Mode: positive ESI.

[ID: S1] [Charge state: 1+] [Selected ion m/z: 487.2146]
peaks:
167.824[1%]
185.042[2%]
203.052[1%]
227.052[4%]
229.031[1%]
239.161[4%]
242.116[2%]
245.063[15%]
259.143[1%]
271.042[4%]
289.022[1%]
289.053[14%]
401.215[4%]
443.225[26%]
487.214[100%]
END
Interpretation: C21H36NaO11+; most likely C21H36O11 as [M+Na]+. No structure assigned. Estimated probability 0.81. RT = 6.7 min.
Peak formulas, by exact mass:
  m/z 185.042 C6H10NaO5+
  m/z 203.052 C6H12NaO6+
  m/z 227.052 C8H12NaO6+
  m/z 239.161 C12H24NaO3+
  m/z 245.063 C8H14NaO7+
  m/z 289.053 C9H14NaO9+ (loss of C12H22O2)
  m/z 401.215 C18H34NaO8+ (loss of C3H2O3)
  m/z 443.225 C20H36NaO9+ (loss of CO2)
  m/z 487.214 C21H36NaO11+ precursor

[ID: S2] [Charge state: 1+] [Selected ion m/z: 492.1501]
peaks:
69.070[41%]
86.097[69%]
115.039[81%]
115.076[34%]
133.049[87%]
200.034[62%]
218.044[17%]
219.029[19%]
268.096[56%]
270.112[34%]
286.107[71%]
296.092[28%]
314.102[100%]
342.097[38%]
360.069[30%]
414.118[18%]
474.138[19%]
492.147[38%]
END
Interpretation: Best ion formula, uncertain: C23H26NO11+. Class: Carboxylic acids and derivatives. Estimated probability 0.70. RT = 6.8 min.
Peak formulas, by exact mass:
  m/z 69.070 C5H9+
  m/z 86.097 C5H12N+
  m/z 115.039 C5H7O3+
  m/z 115.076 C6H11O2+
  m/z 133.049 C5H9O4+
  m/z 200.034 C11H6NO3+
  m/z 218.044 C11H8NO4+
  m/z 219.029 C11H7O5+
  m/z 268.096 C16H14NO3+
  m/z 270.112 C16H16NO3+
  m/z 286.107 C16H16NO4+
  m/z 296.092 C17H14NO4+ (loss of C6H12O7)
  m/z 342.097 C18H16NO6+ (loss of C5H10O5)
  m/z 360.069 C14H16O11+•
  m/z 414.118 C21H20NO8+ (loss of C2H6O3)
  m/z 492.147 C23H26NO11+ precursor

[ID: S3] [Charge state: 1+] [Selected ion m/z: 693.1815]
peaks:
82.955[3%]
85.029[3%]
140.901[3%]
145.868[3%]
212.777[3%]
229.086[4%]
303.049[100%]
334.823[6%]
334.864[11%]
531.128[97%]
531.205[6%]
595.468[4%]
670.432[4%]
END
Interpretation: Precursor loses C6H10O5 to 531.128. Formula candidates: C35H33O15+ (49% of fragment height). The first would be C35H32O15 as [M+H]+. Under C35H33O15+: peaks explained: 531.128 C29H23O10+, 303.049 C15H11O7+. RT = 6.8 min

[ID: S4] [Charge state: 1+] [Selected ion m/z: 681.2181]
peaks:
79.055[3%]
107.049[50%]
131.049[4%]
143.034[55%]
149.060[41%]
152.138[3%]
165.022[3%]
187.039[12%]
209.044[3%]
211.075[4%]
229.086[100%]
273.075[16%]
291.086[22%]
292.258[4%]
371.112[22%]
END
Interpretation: Formula candidates: C35H37O14+ (79% of fragment height). The first would be C35H36O14 as [M+H]+. Under C35H37O14+: peaks explained: 371.112 C20H19O7+, 291.086 C15H15O6+, 273.075 C15H13O5+, 229.086 C14H13O3+, 211.075 C14H11O2+, 187.039 C11H7O3+, 149.060 C9H9O2+, 143.034 C6H7O4+, 131.049 C9H7O+, 107.049 C7H7O+. RT = 6.9 min

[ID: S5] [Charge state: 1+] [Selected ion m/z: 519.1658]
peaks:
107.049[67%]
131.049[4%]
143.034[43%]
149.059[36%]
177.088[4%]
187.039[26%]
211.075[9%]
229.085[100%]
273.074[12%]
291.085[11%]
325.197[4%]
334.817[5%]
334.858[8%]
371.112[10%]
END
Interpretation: Fragments with one fitting formula: 143.034 C6H7O4+, 107.049 C7H7O+. RT = 6.9 min

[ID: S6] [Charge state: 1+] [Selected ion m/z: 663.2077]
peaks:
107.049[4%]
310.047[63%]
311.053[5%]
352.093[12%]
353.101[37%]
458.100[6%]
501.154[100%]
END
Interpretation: Best ion formula, uncertain: C35H35O13+. Estimated probability 0.65. RT = 7.1 min.
Peak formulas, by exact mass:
  m/z 107.049 C7H7O+
  m/z 310.047 C17H10O6+•
  m/z 353.101 C20H17O6+
  m/z 501.154 C29H25O8+ (loss of C6H10O5)

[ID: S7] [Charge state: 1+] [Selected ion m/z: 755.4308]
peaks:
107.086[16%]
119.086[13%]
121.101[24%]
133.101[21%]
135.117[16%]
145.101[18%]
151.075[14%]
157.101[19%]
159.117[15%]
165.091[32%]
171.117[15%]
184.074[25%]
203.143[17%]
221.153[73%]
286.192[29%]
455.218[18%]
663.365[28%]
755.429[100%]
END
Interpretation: Fragments with one fitting formula: 171.117 C13H15+, 165.091 C10H13O2+, 159.117 C12H15+, 157.101 C12H13+, 145.101 C11H13+, 135.117 C10H15+, 133.101 C10H13+, 121.101 C9H13+, 119.086 C9H11+, 107.086 C8H11+. RT = 7.4 min

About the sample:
Species: Cypripedium reginae
Instrument: Orbitrap Fusion
Setting: botanical garden, adult live plants
Material: flower
Title: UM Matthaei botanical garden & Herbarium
